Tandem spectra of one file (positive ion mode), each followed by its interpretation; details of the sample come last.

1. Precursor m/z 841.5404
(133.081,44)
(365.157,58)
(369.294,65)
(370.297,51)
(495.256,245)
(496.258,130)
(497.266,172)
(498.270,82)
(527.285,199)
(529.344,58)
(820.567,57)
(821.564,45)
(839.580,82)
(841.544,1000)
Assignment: No confident formula. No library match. It comes off at 8.4 min.

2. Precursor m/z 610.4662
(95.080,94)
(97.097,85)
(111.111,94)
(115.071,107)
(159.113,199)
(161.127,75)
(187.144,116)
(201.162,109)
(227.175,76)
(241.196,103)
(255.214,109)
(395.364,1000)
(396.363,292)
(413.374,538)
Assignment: Ion formula C35H64NO7+; adduct and structure open. A better scan would help confirm this. It comes off at 8.4 min.

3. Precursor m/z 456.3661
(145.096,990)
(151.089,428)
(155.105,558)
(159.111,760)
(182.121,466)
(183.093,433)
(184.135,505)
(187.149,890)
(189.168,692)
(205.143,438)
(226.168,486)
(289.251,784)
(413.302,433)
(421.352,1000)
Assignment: Ion formula probably C26H50NO5+. Much of the strong signal is not assigned to this ion. It comes off at 8.4 min.

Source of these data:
Species: Homo sapiens
MS platform: maXis
Study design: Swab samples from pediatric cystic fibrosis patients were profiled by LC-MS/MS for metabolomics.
Clinical group: pediatric cystic fibrosis
Method: maXis LC-MS/MS
Dataset: Pediatric CF samples
MassIVE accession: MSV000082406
